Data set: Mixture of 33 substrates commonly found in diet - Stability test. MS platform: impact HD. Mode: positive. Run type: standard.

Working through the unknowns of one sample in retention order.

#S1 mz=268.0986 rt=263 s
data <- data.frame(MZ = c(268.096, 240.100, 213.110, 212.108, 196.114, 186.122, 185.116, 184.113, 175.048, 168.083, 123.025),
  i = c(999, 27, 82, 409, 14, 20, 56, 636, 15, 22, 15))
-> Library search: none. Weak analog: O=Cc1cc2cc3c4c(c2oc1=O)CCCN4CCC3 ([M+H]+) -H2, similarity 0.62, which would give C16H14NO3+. Ranked ion formulas (unconfirmed): C16H14NO3+ (66% of fragment height). The first would be C16H13NO3 as [M+H]+. If C16H14NO3+: peaks explained: 212.108 C14H14NO+, 184.113 C13H14N+.

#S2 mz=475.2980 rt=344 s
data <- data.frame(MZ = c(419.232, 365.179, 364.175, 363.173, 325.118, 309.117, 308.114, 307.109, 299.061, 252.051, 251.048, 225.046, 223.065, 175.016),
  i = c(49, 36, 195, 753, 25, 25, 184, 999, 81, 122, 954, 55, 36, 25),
  assignment = c(NA, NA, NA, "C20H28O4P+", NA, NA, NA, "C16H20O4P+", NA, NA, "C12H12O4P+", NA, NA, NA))
-> C28H44O4P+; most likely C28H43O4P as [M+H]+. No structure assigned. Class: Organic phosphoric acids and derivatives. (p = 0.90).
Chance of each structure for C28H43O4P [M+H]+: bis(2,4-ditert-butylphenyl) hydrogen phosphate, CC(C)(C)c1ccc(OP(=O)(O)Oc2ccc(C(C)(C)C)cc2C(C)(C)C)c(C(C)(C)C)c1 (30%); bis(2,6-ditert-butylphenyl) hydrogen phosphate, CC(C)(C)c1cccc(C(C)(C)C)c1OP(=O)(O)Oc1c(C(C)(C)C)cccc1C(C)(C)C (7%); CC(C)(C)CC(C)(C)c1ccc(OP(=O)(O)Oc2ccc(C(C)(C)CC(C)(C)C)cc2)cc1 (4%); bis(3,5-ditert-butylphenyl) hydrogen phosphate, CC(C)(C)c1cc(OP(=O)(O)Oc2cc(C(C)(C)C)cc(C(C)(C)C)c2)cc(C(C)(C)C)c1 (3%); other (56%)

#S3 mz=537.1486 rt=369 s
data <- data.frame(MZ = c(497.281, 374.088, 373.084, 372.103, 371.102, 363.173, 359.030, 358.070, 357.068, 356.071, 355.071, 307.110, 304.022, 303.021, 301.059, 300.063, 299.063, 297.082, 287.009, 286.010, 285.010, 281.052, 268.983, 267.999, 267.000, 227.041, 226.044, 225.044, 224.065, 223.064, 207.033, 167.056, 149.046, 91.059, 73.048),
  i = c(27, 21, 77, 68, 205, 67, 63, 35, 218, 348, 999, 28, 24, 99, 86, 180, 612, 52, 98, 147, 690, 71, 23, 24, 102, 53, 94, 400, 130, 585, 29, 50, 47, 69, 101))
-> Reads as siloxane background ion. (p = 0.95)

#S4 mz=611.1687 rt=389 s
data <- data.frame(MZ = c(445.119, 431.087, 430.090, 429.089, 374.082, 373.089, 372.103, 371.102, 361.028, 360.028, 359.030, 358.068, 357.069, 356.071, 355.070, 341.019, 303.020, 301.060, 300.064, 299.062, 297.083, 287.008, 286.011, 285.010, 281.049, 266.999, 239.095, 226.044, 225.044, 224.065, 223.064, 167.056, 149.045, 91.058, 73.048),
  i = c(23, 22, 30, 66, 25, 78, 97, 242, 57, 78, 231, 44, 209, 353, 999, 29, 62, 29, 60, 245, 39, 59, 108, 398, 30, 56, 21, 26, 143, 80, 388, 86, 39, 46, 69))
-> Reads as siloxane background ion. (p = 0.95)

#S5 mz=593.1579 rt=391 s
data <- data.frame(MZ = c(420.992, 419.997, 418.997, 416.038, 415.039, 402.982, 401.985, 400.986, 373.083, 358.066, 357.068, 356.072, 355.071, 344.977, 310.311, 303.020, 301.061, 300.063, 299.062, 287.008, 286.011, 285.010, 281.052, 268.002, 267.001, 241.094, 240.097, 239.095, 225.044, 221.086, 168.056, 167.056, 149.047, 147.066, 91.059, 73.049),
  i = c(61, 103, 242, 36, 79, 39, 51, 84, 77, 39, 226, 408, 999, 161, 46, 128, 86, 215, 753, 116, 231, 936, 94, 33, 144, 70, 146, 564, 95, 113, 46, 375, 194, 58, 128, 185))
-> Reads as siloxane background ion. (p = 0.95)

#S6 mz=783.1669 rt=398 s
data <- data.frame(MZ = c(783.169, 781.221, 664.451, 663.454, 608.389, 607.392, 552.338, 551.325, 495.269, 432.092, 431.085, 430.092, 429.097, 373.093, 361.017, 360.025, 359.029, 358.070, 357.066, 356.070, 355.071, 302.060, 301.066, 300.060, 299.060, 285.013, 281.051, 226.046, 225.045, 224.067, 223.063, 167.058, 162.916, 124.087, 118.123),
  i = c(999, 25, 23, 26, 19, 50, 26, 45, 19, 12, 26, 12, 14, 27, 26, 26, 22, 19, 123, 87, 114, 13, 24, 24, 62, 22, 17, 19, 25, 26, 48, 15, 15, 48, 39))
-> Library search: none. No formula scored well. By mass alone: 124.087 C6H10N3+, 118.123 C6H16NO+.

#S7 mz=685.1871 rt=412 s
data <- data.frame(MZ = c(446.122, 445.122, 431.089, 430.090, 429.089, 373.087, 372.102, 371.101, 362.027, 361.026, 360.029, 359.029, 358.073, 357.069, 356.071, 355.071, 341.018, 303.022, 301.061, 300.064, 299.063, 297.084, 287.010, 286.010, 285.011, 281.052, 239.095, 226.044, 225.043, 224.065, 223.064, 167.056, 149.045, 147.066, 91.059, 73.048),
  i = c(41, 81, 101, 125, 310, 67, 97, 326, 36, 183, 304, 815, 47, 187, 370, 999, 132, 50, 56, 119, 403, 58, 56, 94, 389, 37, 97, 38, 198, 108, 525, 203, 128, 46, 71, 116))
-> Reads as siloxane background ion. (p = 0.95)

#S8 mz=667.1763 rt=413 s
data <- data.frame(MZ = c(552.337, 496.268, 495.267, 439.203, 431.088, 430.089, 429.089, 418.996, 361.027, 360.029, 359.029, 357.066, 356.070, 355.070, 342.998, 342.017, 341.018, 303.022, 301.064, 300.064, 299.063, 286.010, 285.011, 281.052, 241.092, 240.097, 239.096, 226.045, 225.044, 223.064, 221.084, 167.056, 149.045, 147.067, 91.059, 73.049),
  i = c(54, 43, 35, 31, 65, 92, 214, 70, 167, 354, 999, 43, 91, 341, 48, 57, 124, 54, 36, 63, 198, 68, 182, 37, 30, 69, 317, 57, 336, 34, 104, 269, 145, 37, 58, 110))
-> Reads as siloxane background ion. (p = 0.95)

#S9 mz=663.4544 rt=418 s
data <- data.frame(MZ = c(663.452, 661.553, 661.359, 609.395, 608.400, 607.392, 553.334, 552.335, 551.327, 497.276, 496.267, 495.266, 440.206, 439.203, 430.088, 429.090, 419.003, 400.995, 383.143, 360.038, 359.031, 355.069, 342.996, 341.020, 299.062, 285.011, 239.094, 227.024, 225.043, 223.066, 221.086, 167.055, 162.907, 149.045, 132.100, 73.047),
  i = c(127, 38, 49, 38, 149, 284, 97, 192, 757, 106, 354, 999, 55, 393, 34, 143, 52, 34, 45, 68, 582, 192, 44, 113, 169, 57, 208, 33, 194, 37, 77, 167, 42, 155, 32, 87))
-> Best ion formula, uncertain: C42H64O4P+. A better scan would help confirm this.

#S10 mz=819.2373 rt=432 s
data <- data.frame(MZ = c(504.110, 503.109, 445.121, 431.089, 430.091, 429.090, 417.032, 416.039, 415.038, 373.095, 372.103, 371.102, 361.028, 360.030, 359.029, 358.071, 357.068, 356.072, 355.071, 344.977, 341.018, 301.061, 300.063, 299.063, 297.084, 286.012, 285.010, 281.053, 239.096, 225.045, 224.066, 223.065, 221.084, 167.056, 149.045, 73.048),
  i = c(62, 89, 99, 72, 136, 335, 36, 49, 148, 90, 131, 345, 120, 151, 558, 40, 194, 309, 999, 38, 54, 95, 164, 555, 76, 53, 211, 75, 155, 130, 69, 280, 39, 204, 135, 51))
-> Reads as siloxane background ion. (p = 0.95)

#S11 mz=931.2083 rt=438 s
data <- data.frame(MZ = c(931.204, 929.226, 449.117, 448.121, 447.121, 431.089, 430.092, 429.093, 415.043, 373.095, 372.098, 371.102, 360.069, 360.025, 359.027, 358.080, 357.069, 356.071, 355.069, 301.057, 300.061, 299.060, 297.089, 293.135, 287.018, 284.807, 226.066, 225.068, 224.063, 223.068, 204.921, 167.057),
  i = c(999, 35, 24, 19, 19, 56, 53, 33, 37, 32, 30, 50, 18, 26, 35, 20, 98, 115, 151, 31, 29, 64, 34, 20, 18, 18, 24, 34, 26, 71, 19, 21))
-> Reads as siloxane background ion. A better scan would help confirm this. (p = 0.93)

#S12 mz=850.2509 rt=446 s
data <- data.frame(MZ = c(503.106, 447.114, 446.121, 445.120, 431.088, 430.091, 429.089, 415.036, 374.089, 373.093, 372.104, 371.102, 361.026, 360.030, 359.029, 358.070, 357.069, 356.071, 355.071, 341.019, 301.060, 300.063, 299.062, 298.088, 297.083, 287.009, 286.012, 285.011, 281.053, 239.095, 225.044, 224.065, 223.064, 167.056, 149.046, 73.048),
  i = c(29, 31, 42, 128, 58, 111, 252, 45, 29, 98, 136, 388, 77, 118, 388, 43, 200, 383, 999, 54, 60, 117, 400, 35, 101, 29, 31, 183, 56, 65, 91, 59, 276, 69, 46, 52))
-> Reads as siloxane background ion. (p = 0.95)

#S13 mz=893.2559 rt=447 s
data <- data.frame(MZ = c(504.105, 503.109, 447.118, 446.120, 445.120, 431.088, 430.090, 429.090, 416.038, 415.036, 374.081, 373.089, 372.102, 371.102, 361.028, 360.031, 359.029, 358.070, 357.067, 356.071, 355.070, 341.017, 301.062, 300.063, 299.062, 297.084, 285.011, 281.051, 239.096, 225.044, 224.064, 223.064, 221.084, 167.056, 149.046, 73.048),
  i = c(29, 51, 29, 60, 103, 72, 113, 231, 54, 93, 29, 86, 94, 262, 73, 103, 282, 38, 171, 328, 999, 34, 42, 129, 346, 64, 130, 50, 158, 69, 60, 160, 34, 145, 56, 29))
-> Reads as siloxane background ion. (p = 0.95)

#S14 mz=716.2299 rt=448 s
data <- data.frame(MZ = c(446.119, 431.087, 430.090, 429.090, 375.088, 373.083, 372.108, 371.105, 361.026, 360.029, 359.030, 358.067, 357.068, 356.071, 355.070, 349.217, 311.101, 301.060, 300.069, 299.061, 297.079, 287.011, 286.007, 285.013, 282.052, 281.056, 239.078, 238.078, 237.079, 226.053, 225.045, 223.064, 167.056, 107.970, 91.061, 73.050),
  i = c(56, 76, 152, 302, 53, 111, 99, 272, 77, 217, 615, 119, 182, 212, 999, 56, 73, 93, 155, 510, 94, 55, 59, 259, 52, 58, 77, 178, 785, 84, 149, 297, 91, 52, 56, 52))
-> Reads as siloxane background ion. (p = 0.95)

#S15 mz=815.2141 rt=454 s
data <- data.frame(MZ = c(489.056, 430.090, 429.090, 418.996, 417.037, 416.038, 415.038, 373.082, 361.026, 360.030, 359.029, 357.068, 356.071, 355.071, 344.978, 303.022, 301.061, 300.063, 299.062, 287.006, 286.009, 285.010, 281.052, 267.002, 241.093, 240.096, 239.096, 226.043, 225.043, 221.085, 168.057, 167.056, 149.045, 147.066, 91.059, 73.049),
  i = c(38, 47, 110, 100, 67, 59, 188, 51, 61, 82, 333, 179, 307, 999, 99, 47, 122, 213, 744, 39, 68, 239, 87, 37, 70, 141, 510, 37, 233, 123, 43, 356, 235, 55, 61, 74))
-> Reads as siloxane background ion. (p = 0.95)

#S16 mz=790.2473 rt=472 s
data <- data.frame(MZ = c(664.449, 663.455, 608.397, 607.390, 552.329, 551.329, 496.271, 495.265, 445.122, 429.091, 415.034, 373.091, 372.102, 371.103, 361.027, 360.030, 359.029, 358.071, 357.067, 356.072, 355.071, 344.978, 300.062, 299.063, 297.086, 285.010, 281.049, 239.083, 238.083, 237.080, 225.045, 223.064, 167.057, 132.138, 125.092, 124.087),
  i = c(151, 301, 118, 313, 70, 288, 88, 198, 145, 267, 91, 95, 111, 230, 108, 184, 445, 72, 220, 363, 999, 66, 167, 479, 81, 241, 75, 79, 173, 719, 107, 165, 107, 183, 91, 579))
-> Reads as siloxane background ion. (p = 0.95)
